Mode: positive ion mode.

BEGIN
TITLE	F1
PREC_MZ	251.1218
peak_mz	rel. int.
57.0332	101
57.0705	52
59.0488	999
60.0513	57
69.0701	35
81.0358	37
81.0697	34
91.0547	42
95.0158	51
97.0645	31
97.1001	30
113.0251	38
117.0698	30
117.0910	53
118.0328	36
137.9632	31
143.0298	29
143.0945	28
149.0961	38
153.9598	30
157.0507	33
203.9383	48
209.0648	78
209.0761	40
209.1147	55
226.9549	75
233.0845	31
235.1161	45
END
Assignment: Low-mass fragments fit 59.0488 C3H7O+, 57.0705 C4H9+, 57.0332 C3H5O+. Formula candidates: C9H19N2O6+, score 0.30. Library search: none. Retention time: 5.8 min.

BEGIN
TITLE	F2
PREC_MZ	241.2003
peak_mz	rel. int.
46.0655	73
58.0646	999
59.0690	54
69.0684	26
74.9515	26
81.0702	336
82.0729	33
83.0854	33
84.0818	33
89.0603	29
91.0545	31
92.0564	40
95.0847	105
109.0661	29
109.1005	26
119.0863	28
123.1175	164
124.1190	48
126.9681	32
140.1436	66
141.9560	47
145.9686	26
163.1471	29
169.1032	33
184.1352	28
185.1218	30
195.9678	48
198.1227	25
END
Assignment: Low-mass fragments fit 123.1175 C9H15+, 81.0702 C6H9+, 58.0646 C3H8N+, 46.0655 C2H8N+. Formula candidates: C12H25N4O+, score 0.39. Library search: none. Retention time: 6.1 min.

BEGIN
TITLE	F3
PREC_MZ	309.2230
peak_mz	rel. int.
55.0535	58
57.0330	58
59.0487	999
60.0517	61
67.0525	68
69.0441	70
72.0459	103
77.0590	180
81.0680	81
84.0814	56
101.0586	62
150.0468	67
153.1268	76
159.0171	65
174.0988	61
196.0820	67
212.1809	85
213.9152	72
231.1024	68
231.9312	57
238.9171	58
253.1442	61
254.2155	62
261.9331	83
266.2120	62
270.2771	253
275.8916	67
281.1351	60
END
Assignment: Low-mass fragments fit 77.0590 C3H9O2+, 69.0441 C3H5N2+, 59.0487 C3H7O+, 57.0330 C3H5O+, 55.0535 C4H7+. Formula: undetermined. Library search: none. Retention time: 6.3 min.

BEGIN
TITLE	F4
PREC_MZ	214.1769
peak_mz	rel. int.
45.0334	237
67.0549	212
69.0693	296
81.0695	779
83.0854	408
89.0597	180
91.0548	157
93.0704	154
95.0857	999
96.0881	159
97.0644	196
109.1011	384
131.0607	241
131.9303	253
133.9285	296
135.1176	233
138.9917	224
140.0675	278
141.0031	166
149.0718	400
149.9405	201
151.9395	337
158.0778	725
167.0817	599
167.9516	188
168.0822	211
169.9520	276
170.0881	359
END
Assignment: Formula: undetermined. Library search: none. Retention time: 7.3 min.

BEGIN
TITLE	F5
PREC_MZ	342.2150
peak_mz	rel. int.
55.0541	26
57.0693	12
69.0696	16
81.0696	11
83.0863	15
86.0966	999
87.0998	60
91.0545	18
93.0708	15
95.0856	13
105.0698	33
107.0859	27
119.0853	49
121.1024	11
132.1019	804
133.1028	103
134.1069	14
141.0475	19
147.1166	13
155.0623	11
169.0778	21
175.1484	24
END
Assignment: Low-mass fragments fit 132.1019 C6H14NO2+, 86.0966 C5H12N+. Formula candidates: C20H28N3O2+, score 0.46. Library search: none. Retention time: 7.6 min.

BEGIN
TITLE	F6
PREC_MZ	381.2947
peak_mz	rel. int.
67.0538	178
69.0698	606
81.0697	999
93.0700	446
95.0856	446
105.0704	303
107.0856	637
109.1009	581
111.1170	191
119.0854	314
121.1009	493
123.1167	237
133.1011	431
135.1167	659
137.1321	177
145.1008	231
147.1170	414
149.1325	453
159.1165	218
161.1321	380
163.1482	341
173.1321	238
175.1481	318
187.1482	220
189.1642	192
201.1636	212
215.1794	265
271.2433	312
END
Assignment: Best ion formula, uncertain: C23H41O4+. A better scan would help confirm this. Confidence 0.63. Retention time: 8.9 min.

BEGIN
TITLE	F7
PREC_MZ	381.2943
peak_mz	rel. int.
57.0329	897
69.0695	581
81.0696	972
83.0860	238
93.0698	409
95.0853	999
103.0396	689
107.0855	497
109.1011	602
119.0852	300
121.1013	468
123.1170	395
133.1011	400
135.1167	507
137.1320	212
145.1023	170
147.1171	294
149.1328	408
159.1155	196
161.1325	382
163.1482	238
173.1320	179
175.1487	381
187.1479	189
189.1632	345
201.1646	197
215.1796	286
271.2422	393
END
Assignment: Low-mass fragments fit 109.1011 C8H13+, 103.0396 C4H7O3+, 95.0853 C7H11+, 81.0696 C6H9+, 57.0329 C3H5O+. Formula candidates: C21H42NaO4+, score 0.09. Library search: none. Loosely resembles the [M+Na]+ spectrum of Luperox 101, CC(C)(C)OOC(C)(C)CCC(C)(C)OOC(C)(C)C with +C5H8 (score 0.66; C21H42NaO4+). Retention time: 9.4 min.

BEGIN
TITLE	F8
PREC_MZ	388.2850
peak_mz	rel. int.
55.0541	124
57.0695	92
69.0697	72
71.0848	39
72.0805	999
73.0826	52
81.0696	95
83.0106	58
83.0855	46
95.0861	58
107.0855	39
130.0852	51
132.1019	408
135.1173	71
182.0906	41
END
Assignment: Low-mass fragments fit 81.0696 C6H9+, 72.0805 C4H10N+, 69.0697 C5H9+, 57.0695 C4H9+, 55.0541 C4H7+. Formula candidates: C21H42NO3S+, score 0.78. The first would be C21H41NO3S as [M+H]+. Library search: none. Retention time: 10.2 min.

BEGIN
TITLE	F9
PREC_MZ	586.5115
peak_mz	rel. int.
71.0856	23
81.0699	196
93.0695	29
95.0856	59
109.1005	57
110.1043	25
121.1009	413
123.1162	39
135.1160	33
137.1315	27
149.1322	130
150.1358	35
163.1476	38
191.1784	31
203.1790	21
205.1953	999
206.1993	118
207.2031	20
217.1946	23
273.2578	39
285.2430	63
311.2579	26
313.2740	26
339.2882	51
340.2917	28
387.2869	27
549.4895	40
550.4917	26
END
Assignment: Low-mass fragments fit 149.1322 C11H17+, 121.1009 C9H13+, 109.1005 C8H13+, 95.0856 C7H11+, 81.0699 C6H9+. Formula candidates: C38H68NO3+, score 0.17. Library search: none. Retention time: 12.3 min.

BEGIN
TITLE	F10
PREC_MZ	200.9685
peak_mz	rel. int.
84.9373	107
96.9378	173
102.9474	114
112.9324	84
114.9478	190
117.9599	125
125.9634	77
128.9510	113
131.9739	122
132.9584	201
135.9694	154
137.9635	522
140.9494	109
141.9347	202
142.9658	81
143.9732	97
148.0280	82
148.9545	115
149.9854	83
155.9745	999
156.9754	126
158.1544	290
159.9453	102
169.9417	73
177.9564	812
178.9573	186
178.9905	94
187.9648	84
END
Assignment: Reads as inorganic or metal-containing ion. Confidence 0.65. Retention time: 15.8 min.

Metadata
Organism: Taonia atomaria
Instrument: LCMS q-Tof
Study design: Surface metabolome of the brown alga Taonia atomaria was monitored monthly from February to July 2017 at five Mediterranean sites with different trace metal contamination. The study relates surface metabolite profiles to season, site, and environmental parameters such as temperature and copper.
Preparation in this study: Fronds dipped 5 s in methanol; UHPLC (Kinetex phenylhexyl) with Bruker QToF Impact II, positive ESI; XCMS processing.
Sample metadata: extract: methanol, 5 s dip; material: algal surface extract
Title: Taonia atomaria surface metabolome 2017 monitoring
Accession: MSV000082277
